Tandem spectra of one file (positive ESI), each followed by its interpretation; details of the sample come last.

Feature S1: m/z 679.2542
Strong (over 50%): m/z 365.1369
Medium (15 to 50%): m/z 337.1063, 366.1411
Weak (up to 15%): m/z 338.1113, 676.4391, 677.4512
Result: Candidate ion formulas, none certain: C40H39O10+ 0.18. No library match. It comes off at 524 s.

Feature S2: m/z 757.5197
Strong (over 50%): m/z 757.5195 [precursor]
Weak (up to 15%): m/z 117.0911 [C6H13O2+], 157.1029 [C12H13+], 175.1360, 186.1250 [C11H17NNa+], 331.2122, 389.2550, 445.2365, 447.2907, 505.3357, 563.3817, 564.3811, 621.4240, 622.4206, 679.4615, 737.5042, 755.4634, 755.5449
Result: Tentative composition C42H75N2NaO6P+. Another ion of the same compound would help confirm this. It comes off at 563 s.

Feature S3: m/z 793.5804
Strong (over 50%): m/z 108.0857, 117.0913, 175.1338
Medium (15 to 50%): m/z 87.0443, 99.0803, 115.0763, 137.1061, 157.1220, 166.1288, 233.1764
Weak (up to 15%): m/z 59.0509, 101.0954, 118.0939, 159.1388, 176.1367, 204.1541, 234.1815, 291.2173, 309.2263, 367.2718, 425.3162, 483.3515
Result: Low-mass fragments fit 87.0443 C4H7O2+, 59.0509 C3H7O+. No confident formula. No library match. It comes off at 586 s.

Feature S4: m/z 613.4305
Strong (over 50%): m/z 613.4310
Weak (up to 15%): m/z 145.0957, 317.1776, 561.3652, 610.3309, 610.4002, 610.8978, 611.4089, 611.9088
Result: The ion is C32H62NaO9+. Another ion of the same compound would help confirm this. It comes off at 515 s.

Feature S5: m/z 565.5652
Strong (over 50%): m/z 282.2792 [C18H36NO+], 310.3111 [C20H40NO+]
Medium (15 to 50%): m/z 281.2949 [C18H37N2+], 283.2831, 299.3062 [C18H39N2O+], 311.3141, 327.3398 [C20H43N2O+]
Weak (up to 15%): m/z 300.3064, 309.3274 [C20H41N2+], 327.3030 [C19H39N2O2+], 563.3856, 565.5674 [precursor]
Result: [M+H]+ of C36H72N2O2; probably N-[2-(hexadecanoylamino)ethyl]octadecanamide, CCCCCCCCCCCCCCCCCC(=O)NCCNC(=O)CCCCCCCCCCCCCCC or a near isomer. It comes off at 581 s.
Ranked candidates for C36H72N2O2 [M+H]+: N-[2-(hexadecanoylamino)ethyl]octadecanamide, CCCCCCCCCCCCCCCCCC(=O)NCCNC(=O)CCCCCCCCCCCCCCC (73%) | none of these (27%)

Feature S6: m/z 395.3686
Strong (over 50%): m/z 145.1016 [C11H13+], 159.1176 [C12H15+], 395.3679 [precursor]
Medium (15 to 50%): m/z 81.0695 [C6H9+], 95.0858 [C7H11+], 105.0709 [C8H9+], 107.0851 [C8H11+], 109.1013 [C8H13+], 119.0862 [C9H11+], 121.1018 [C9H13+], 131.0852 [C10H11+], 133.1016 [C10H13+], 135.1169 [C10H15+], 143.0858 [C11H11+], 147.1176 [C11H15+], 157.1023 [C12H13+], 161.1333 [C12H17+], 173.1332 [C13H17+], 199.1497 [C15H19+], 213.1660 [C16H21+]
Weak (up to 15%): m/z 117.0696 [C9H9+], 185.1332 [C14H17+]
Result: Tentative composition C29H47+. It comes off at 553 s.
Ranked candidates: Ikshusterol, CCC(CCC(C)C1CCC2C3C(O)C=C4CC(O)CCC4(C)C3CCC12C)C(C)C as [M+H-2H2O]+ (19%) | Stigmast-4-ene-3,6-diol, CCC(CCC(C)C1CCC2C3CC(O)C4=CC(O)CCC4(C)C3CCC12C)C(C)C as [M+H-2H2O]+ (4%) | CCC(CCC(C)C1CCC2C3C=CC4=CC=CCC4(C)C3CCC12C)C(C)C as [M+H]+ (4%) | none of these (73%)

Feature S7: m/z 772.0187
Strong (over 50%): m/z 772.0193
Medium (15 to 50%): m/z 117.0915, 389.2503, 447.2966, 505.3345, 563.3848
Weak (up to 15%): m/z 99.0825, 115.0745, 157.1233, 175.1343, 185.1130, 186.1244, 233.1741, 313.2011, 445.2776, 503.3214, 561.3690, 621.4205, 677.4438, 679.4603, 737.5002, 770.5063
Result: Low-mass fragments fit 99.0825 C6H11O+. No confident formula. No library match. It comes off at 582 s.

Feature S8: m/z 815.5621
Strong (over 50%): m/z 815.5629 [precursor]
Weak (up to 15%): m/z 115.0762 [C6H11O2+], 117.0911 [C6H13O2+], 157.1057, 175.1323 [C9H19O3+], 186.1246, 215.1446 [C15H19O+], 233.1775 [C12H25O4+], 302.2106, 331.2067, 389.2536, 390.2577, 447.2926, 505.3354, 563.3788 [C31H57NaO5P+], 564.3831, 621.4193, 679.4624, 680.4654, 737.5082 [C40H75NaO8P+ loss of C6H6], 738.5050, 795.5554
Result: Tentative composition C46H81NaO8P+. Another ion of the same compound would help confirm this. It comes off at 586 s.

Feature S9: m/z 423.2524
Strong (over 50%): m/z 180.9903 [C4H6O6P+]
Medium (15 to 50%): m/z 109.1022 [C8H13+], 121.0983, 123.1151, 133.1012 [C10H13+], 135.1178 [C10H15+], 149.1346 [C11H17+], 152.9958 [C3H6O5P+], 161.1333 [C12H17+], 162.9779 [C4H4O5P+], 163.1514, 175.1453, 189.1614, 199.0016, 205.1942 [C15H25+]
Weak (up to 15%): m/z 95.0868 [C7H11+], 137.1338 [C10H17+], 147.1185 [C11H15+], 201.1643 [C15H21+], 217.1960 [C16H25+], 245.2244 [C18H29+], 407.3714
Result: Likely formula C20H39O7P ([M+H]+, ion C20H40O7P+). A better scan would help confirm this. It comes off at 608 s.
Ranked candidates for C20H39O7P [M+H]+: dibutyl 2-dibutoxyphosphorylbutanedioate, CCCCOC(=O)CC(C(=O)OCCCC)P(=O)(OCCCC)OCCCC (30%) | (1,4-dioctoxy-1,4-dioxobutan-2-yl)phosphonic acid, CCCCCCCCOC(=O)CC(C(=O)OCCCCCCCC)P(=O)(O)O (11%) | none of these (59%)

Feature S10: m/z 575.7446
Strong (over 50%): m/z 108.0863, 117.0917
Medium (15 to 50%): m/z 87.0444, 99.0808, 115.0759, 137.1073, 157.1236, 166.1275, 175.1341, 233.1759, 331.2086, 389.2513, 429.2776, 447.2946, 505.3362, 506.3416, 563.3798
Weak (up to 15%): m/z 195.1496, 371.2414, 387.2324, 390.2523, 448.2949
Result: Low-mass fragments fit 87.0444 C4H7O2+. No confident formula. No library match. It comes off at 614 s.

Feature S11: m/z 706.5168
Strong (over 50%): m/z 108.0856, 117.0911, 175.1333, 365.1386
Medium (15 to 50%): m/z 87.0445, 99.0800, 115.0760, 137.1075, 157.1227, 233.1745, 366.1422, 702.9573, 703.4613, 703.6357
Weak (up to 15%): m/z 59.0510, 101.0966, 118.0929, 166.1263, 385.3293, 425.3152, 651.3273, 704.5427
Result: Tentative composition C41H73NO6P+. Another ion of the same compound would help confirm this. It comes off at 551 s.

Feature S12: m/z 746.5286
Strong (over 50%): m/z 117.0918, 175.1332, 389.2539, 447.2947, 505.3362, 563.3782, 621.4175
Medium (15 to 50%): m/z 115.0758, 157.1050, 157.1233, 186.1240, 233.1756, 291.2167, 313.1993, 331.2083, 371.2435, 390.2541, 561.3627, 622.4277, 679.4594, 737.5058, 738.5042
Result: Candidate ion formulas, none certain: C40H77NO9P+ 0.12. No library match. It comes off at 561 s.

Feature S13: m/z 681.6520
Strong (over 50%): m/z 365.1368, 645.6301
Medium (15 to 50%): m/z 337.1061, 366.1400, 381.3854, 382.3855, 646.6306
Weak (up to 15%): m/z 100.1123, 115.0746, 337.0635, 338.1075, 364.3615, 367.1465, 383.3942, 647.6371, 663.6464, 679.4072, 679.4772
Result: The ion is C42H85N2O4+. A better scan would help confirm this. It comes off at 547 s.

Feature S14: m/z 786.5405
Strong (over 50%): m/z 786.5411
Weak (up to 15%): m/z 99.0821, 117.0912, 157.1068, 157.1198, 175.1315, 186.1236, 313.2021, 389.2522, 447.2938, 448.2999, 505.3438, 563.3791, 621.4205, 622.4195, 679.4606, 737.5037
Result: Tentative composition C44H78NNaO7P+. Another ion of the same compound would help confirm this. It comes off at 576 s.

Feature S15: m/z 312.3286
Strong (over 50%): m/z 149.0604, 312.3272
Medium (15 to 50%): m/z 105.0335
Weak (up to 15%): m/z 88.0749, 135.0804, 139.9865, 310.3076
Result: The ion is C20H42NO+. A better scan would help confirm this. It comes off at 532 s.

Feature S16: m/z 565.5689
Strong (over 50%): m/z 282.2790 [C18H36NO+], 310.3110 [C20H40NO+]
Medium (15 to 50%): m/z 281.2995, 283.2835, 299.3052 [C18H39N2O+], 309.3280 [C20H41N2+], 311.3150, 327.3381 [C20H43N2O+]
Weak (up to 15%): m/z 328.3413, 563.3873, 563.4354, 565.5710 [precursor]
Result: [M+H]+ of C36H72N2O2; probably N-[2-(hexadecanoylamino)ethyl]octadecanamide, CCCCCCCCCCCCCCCCCC(=O)NCCNC(=O)CCCCCCCCCCCCCCC or a near isomer. Likely class: Fatty Acyls. It comes off at 546 s.
Ranked candidates for C36H72N2O2 [M+H]+: N-[2-(hexadecanoylamino)ethyl]octadecanamide, CCCCCCCCCCCCCCCCCC(=O)NCCNC(=O)CCCCCCCCCCCCCCC (73%) | none of these (27%)

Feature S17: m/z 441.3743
Strong (over 50%): m/z 441.3743 [precursor]
Weak (up to 15%): m/z 95.0858 [C7H11+], 107.0857 [C8H11+], 109.1017 [C8H13+], 121.1020 [C9H13+], 123.1169 [C9H15+], 135.1167 [C10H15+], 137.1314 [C10H17+], 149.0962 [C10H13O+], 149.1317 [C11H17+], 163.1473 [C12H19+], 177.1655 [C13H21+], 189.1652 [C14H21+], 191.1796 [C14H23+], 215.1795 [C16H23+], 233.1909 [C16H25O+], 235.1703 [C15H23O2+], 287.2387 [C20H31O+], 288.2415, 423.3654 [C30H47O+ loss of H2O], 438.3463, 439.3542
Result: Likely formula C30H48O2 ([M+H]+, ion C30H49O2+). A better scan would help confirm this. It comes off at 533 s.
Ranked candidates for C30H48O2 [M+H]+: 11-oxo-alpha-amyrin, CC1CCC2(C)CCC3(C)C(=CC(=O)C4C5(C)CCC(O)C(C)(C)C5CCC43C)C2C1C (12%) | 11-oxo-beta-amyrin, CC1(C)CCC2(C)CCC3(C)C(=CC(=O)C4C5(C)CCC(O)C(C)(C)C5CCC43C)C2C1 (10%) | none of these (78%)

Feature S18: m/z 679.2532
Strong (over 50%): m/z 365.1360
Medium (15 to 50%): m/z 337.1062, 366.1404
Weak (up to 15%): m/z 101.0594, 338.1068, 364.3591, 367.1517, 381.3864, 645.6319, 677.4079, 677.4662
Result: Candidate ion formulas, none certain: C40H39O10+ 0.18. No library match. It comes off at 559 s.

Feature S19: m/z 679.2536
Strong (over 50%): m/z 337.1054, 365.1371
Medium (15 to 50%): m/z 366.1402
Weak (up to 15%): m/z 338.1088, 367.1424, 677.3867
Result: Candidate ion formulas, none certain: C40H39O10+ 0.15; C38H40NaO10+ 0.12. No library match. It comes off at 604 s.

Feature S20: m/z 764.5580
Strong (over 50%): m/z 108.0862, 117.0913 [C6H13O2+], 175.1339 [C9H19O3+]
Medium (15 to 50%): m/z 87.0452 [C4H7O2+], 99.0788 [C6H11O+], 115.0753 [C6H11O2+], 137.1075, 157.1222 [C9H17O2+], 166.1277, 233.1765 [C12H25O4+]
Weak (up to 15%): m/z 59.0511 [C3H7O+], 97.0644 [C6H9O+], 118.0926, 173.1189 [C9H17O3+], 176.1388, 195.1481, 251.1850, 291.2192, 309.2298, 349.2572, 367.2697, 425.3087 [C28H41O3+]
Result: Tentative composition C44H79NO7P+. A better scan would help confirm this. It comes off at 576 s.

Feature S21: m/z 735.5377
Strong (over 50%): m/z 108.0864, 115.0762 [C6H11O2+], 117.0910 [C6H13O2+], 175.1341
Medium (15 to 50%): m/z 59.0506 [C3H7O+], 87.0447 [C4H7O2+], 99.0804 [C6H11O+], 137.1069 [C8H13N2+], 157.1213 [C9H17O2+], 166.1279, 233.1737, 291.2173, 367.2716
Weak (up to 15%): m/z 79.0658, 97.0647 [C6H9O+], 101.0956 [C6H13O+], 118.0946, 173.1177 [C9H17O3+], 176.1365, 251.1834, 309.2317, 425.3055
Result: Tentative composition C42H76N2O6P+. A better scan would help confirm this. It comes off at 564 s.

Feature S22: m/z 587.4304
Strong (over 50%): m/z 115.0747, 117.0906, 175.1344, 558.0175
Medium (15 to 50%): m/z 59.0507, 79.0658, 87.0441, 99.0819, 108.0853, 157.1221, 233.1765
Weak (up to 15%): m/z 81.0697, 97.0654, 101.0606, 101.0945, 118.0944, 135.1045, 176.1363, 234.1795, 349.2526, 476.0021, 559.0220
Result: Low-mass fragments fit 87.0441 C4H7O2+, 59.0507 C3H7O+. No confident formula. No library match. It comes off at 625 s.

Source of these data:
Species: Homo sapiens
Mass spectrometer: maXis
Preparation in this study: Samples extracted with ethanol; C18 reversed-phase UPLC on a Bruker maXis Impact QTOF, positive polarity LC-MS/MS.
Method: C18 RP-UPLC maXis Impact positive mode
Clinical group: healthy late preterm infant
Material: skin swab
